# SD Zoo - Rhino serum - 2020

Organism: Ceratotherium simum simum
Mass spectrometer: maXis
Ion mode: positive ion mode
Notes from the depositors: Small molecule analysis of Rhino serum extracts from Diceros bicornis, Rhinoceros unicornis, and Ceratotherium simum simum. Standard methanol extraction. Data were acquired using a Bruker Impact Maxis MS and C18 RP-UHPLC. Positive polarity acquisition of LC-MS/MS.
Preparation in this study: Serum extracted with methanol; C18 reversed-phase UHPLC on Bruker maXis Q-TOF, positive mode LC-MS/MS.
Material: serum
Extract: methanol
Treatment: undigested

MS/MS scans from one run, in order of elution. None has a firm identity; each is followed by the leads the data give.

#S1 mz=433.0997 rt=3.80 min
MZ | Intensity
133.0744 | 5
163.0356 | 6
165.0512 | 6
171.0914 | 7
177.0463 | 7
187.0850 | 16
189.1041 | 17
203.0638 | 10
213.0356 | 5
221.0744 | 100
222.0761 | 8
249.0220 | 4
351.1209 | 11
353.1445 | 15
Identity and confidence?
Precursor loses SO3 to 353.1445. Tentative formulas, best first: C19H26KN2O3S2+ (score 0.72, explains 100%). If right, neutral C19H26N2O3S2, [M+K]+. Assuming C19H26KN2O3S2+: fragments: 353.1445 C19H26KN2S+, 351.1209 C17H23N2O2S2+, 221.0744 C11H13N2OS+, 203.0638 C11H11N2S+, 189.1041 C11H18K+, 187.0850 C6H16KN2O2+, 171.0914 C11H11N2+, 165.0512 C5H13N2S2+, 163.0356 C5H11N2S2+.

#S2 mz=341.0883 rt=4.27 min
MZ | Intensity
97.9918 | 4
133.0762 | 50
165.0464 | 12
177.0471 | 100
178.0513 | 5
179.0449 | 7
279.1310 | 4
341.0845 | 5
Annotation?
C17H17N4S2+; most likely C17H16N4S2 as [M+H]+. No structure assigned. Class: Benzimidazoles. Confidence 0.86.
Possible structures for C17H16N4S2 [M+H]+ (probability): 14% Cc1ccc2nc(SCSc3nc4ccc(C)cc4[nH]3)[nH]c2c1 (in silico); 8% Cn1c(SCSc2nc3ccccc3n2C)nc2ccccc21; 78% something else
Assigned peaks: 177.0471: C9H9N2S+; 133.0762: C8H9N2+

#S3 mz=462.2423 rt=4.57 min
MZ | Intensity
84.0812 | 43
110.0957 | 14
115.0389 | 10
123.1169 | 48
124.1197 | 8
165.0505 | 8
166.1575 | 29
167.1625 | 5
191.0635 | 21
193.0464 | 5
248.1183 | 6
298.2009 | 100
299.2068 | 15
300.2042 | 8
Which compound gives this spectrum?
Small ions: 123.1169 C9H15+, 115.0389 C5H7O3+, 110.0957 C7H12N+, 84.0812 C5H10N+. Often a marker: 84.0812 (lysine or pipecolate immonium); isomers are possible.

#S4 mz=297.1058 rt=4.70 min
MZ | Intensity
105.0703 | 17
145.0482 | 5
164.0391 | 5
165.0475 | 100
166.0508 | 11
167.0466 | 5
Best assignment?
Best ion formula, uncertain: C17H17N2OS+. Confidence 0.89.
Assigned peaks: 165.0475: C8H9N2S+; 105.0703: C8H9+

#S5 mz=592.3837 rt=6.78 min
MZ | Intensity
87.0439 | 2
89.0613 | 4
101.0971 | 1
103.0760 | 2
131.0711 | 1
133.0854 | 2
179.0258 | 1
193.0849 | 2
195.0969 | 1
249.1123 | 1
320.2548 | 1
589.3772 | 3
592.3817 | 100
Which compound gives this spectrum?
Small ions: 131.0711 C6H11O3+, 103.0760 C5H11O2+, 101.0971 C6H13O+, 87.0439 C4H7O2+.

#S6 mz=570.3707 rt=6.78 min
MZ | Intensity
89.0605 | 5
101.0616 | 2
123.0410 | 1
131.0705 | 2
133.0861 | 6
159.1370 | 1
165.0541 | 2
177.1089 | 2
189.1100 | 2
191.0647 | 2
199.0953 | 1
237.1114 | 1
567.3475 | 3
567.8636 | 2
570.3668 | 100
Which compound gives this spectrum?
Small ions: 131.0705 C6H11O3+, 89.0605 C4H9O2+. Often a marker: 89.0605 (polyethylene glycol unit); isomers are possible.

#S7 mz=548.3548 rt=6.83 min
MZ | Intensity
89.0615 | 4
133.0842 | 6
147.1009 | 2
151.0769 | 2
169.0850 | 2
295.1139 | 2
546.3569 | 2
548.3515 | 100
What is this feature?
Best ion formula, uncertain: C24H55NO10P+. This scan alone may not settle the call.

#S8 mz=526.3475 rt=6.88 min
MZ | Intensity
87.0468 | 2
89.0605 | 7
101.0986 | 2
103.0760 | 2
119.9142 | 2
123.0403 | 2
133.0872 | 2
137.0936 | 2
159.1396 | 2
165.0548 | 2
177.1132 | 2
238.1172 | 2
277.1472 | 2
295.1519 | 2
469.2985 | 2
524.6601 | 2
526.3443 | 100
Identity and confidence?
Small ions: 103.0760 C5H11O2+, 89.0605 C4H9O2+. Often a marker: 89.0605 (polyethylene glycol unit); isomers are possible.

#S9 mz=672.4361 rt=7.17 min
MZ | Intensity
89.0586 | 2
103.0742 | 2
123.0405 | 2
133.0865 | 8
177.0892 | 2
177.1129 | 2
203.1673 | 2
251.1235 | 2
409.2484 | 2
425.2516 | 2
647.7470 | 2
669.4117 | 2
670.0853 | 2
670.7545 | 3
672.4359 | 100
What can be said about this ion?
Small ions: 133.0865 C6H13O3+, 89.0586 C4H9O2+. Often a marker: 133.0865 (polyethylene glycol unit), 89.0586 (polyethylene glycol unit); isomers are possible.

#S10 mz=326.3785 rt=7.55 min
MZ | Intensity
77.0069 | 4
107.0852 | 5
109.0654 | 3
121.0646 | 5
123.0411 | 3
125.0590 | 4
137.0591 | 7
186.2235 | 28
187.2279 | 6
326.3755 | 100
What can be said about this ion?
Composition C22H48N+; not identified further. This scan alone may not settle the call.

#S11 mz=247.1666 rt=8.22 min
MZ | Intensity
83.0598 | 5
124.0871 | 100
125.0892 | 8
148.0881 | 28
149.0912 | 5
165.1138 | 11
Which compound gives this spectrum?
Best ion formula, uncertain: C12H19N6+. Confidence 0.74.
Assigned peaks: 165.1138: C8H13N4+ (loss of C4H6N2); 124.0871: C6H10N3+; 83.0598: C4H7N2+

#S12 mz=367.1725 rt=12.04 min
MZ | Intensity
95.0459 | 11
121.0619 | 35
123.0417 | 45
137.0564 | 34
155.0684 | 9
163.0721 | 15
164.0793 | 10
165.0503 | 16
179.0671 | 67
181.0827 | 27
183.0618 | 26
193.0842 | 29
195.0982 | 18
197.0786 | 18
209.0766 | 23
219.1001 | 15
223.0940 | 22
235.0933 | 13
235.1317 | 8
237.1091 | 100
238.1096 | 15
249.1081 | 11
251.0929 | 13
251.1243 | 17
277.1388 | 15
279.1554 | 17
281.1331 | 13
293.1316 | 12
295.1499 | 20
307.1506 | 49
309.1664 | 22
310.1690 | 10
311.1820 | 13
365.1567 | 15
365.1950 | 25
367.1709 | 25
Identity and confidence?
Best ion formula, uncertain: C17H28NaO7+. This spectrum alone may not be enough to confirm it. Confidence 0.70.
Assigned peaks: 367.1709: C17H28NaO7+ precursor; 311.1820: C15H28NaO5+ (loss of C2O2); 309.1664: C15H26NaO5+ (loss of C2H2O2); 307.1506: C15H24NaO5+ (loss of C2H4O2); 295.1499: C14H24NaO5+ (loss of C3H4O2); 279.1554: C14H24NaO4+ (loss of C3H4O3); 251.1243: C12H20NaO4+; 249.1081: C12H18NaO4+; 237.1091: C11H18NaO4+; 235.0933: C11H16NaO4+; 223.0940: C10H16NaO4+; 219.1001: C11H16NaO3+; 197.0786: C8H14NaO4+; 195.0982: C9H16NaO3+; 193.0842: C9H14NaO3+; 183.0618: C7H12NaO4+; 181.0827: C8H14NaO3+; 179.0671: C8H12NaO3+; 163.0721: C8H12NaO2+; 155.0684: C6H12NaO3+; 137.0564: C6H10NaO2+; 123.0417: C5H8NaO2+; 121.0619: C6H10NaO+; 95.0459: C4H8NaO+
